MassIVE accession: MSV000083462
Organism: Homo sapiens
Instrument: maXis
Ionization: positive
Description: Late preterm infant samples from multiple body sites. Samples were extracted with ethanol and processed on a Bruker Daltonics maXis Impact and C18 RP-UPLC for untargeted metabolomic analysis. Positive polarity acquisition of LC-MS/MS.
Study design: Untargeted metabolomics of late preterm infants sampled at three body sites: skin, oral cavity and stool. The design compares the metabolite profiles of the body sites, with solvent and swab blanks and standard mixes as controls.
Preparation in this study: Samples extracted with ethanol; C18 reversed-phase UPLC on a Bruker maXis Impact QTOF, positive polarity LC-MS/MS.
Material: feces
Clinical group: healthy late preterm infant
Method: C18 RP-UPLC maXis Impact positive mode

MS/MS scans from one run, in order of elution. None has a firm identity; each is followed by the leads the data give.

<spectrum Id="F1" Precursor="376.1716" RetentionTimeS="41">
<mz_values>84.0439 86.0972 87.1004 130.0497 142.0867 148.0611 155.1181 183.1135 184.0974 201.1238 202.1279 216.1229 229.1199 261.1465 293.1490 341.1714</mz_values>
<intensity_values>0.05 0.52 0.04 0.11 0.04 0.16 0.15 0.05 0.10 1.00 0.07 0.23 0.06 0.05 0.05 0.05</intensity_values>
<ann>"C4H6NO+" "C5H12N+" "" "C5H8NO3+" "C7H12NO2+" "C5H10NO4+" "C8H15N2O+" "C9H15N2O2+" "C9H14NO3+" "C9H17N2O3+" "" "C10H18NO4+" "C10H17N2O4+" "C11H21N2O5+" "" ""</ann>
</spectrum>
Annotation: [M+H]+ of C15H25N3O8; a weak lead is Asp-Leu-Glu, CC(C)CC(NC(=O)C(N)CC(=O)O)C(=O)NC(CCC(=O)O)C(=O)O or something close to it.
Possible structures for C15H25N3O8 [M+H]+ (probability): Asp-Ile-Glu, CCC(C)C(NC(=O)C(N)CC(=O)O)C(=O)NC(CCC(=O)O)C(=O)O, p=0.11; Asp-Leu-Glu, CC(C)CC(NC(=O)C(N)CC(=O)O)C(=O)NC(CCC(=O)O)C(=O)O, p=0.09; CC(C)CC(NC(=O)CC(N)C(=O)O)C(=O)NC(CCC(=O)O)C(=O)O (in silico), p=0.04; other, p=0.76

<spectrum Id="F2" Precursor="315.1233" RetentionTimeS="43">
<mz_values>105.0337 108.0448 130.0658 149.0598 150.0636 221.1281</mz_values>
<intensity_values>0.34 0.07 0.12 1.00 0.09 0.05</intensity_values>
<ann>"C7H5O+ benzoyl" "" "" "C9H9O2+ (*CCOC(=O)c1ccccc1)" "" ""</ann>
</spectrum>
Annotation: [M+H]+ of C18H18O5, probably Diethylene glycol dibenzoate, O=C(OCCOCCOC(=O)c1ccccc1)c1ccccc1. This scan alone may not settle the call.
Possible structures for C18H18O5 [M+H]+ (probability): Diethylene glycol dibenzoate, O=C(OCCOCCOC(=O)c1ccccc1)c1ccccc1, p=0.83; other, p=0.17

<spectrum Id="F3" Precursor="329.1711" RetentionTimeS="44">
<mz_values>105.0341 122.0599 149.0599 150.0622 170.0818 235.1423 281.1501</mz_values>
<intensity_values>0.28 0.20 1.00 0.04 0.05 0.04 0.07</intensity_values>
<ann>"C7H5O+" "C7H8NO+" "C9H9O2+" "" "C8H12NO3+" "" "C14H21N2O4+ (CH4O2 lost)"</ann>
</spectrum>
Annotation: Tentative composition C15H25N2O6+. Another ion of the same compound would help confirm this.

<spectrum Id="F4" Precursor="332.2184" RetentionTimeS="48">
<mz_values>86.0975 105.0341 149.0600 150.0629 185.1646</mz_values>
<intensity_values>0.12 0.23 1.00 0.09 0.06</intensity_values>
<ann>"C5H12N+" "C7H5O+" "C9H9O2+" "" "C10H21N2O+"</ann>
</spectrum>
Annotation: Likely formula C15H29N3O5 ([M+H]+, ion C15H30N3O5+). This scan alone may not settle the call.

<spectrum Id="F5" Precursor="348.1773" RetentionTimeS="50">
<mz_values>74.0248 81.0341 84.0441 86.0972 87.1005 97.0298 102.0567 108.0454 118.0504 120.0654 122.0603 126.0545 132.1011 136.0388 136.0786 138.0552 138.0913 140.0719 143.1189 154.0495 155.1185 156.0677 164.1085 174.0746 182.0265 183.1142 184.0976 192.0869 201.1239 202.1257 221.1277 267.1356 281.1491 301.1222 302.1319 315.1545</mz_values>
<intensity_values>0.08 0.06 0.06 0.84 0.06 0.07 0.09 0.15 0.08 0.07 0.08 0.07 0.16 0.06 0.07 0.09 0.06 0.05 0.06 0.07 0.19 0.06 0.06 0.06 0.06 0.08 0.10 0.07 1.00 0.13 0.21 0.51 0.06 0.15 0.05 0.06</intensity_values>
<ann>"C2H4NO2+" "C5H5O+" "C4H6NO+" "C5H12N+" "" "C5H5O2+" "C4H8NO2+" "C6H6NO+" "C4H8NO3+" "C4H10NO3+" "C7H8NO+" "C6H8NO2+" "C6H14NO2+" "C7H6NO2+" "" "C7H8NO2+" "C8H12NO+" "C7H10NO2+" "C7H15N2O+" "C7H8NO3+" "C8H15N2O+" "C7H10NO3+" "C10H14NO+" "" "" "C9H15N2O2+" "C9H14NO3+" "C7H14NO5+" "C9H17N2O3+" "" "C12H17N2O2+" "C13H19N2O4+ (CH7NO3 lost)" "" "" "" ""</ann>
</spectrum>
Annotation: Likely formula C14H25N3O7 ([M+H]+, ion C14H26N3O7+). This scan alone may not settle the call.

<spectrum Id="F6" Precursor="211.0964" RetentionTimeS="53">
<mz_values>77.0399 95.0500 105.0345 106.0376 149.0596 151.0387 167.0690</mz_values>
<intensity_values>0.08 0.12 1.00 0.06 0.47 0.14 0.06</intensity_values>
<ann>"C6H5+ phenyl" "C6H7O+" "C7H5O+ benzoyl" "" "C9H9O2+ (*CCOC(=O)c1ccccc1)" "C8H7O3+ (C3H8O lost)" ""</ann>
</spectrum>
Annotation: [M+H]+ of C11H14O4, probably 2-(2-Hydroxyethoxy)ethyl benzoate, O=C(OCCOCCO)c1ccccc1. Class: Benzene and substituted derivatives.
Possible structures for C11H14O4 [M+H]+ (probability): 2-(2-Hydroxyethoxy)ethyl benzoate, O=C(OCCOCCO)c1ccccc1, p=0.73; other, p=0.27

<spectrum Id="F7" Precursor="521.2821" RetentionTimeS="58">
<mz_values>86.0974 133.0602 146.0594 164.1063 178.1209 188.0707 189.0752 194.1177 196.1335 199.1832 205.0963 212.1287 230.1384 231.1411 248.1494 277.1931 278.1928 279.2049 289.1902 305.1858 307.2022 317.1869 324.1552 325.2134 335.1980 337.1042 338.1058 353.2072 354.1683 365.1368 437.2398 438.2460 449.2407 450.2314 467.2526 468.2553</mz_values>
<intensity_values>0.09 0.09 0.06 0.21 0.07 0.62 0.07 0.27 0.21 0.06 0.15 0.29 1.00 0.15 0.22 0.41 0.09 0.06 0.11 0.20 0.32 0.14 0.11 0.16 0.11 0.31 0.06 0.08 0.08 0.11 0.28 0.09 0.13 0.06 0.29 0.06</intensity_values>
<ann>"C5H12N+" "C4H9N2O3+" "" "" "" "C11H10NO2+" "" "C11H16NO2+" "C11H18NO2+" "C11H23N2O+" "" "C11H18NO3+" "C11H20NO4+" "" "C11H22NO5+" "C16H25N2O2+" "C20H24N+" "" "C12H25N4O4+" "C12H25N4O5+" "" "C13H25N4O5+" "" "" "C13H27N4O6+" "C10H17N4O9+" "" "" "" "" "" "" "" "C20H36NO10+ (C2H5N3 lost)" "C22H35N4O7+ (3 H2O lost)" ""</ann>
</spectrum>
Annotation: Likely formula C22H40N4O10 ([M+H]+, ion C22H41N4O10+). Class: Carboxylic acids and derivatives. This scan alone may not settle the call.

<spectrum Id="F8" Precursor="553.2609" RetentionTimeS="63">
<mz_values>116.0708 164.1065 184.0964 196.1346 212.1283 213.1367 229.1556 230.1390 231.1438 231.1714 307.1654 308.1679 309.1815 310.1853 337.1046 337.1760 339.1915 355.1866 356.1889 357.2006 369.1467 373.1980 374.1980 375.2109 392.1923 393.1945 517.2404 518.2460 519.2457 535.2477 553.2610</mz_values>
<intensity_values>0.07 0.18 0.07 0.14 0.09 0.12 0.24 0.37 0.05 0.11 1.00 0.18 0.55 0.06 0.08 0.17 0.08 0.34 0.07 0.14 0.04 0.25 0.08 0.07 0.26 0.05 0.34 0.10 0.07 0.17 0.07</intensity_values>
<ann>"C5H10NO2+" "C10H14NO+" "C9H14NO3+" "C11H18NO2+" "C11H18NO3+" "" "C11H21N2O3+" "C11H20NO4+" "" "C11H23N2O3+" "" "" "C16H25N2O4+" "" "" "" "C17H27N2O5+" "C17H27N2O6+" "" "" "" "C17H29N2O7+" "C21H28NO5+" "C17H31N2O7+" "C17H30NO9+" "" "C23H37N2O11+ (2 H2O lost)" "" "" "C23H39N2O12+ (H2O lost)" "C23H41N2O13+ (precursor)"</ann>
</spectrum>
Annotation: Tentative composition C23H41N2O13+.
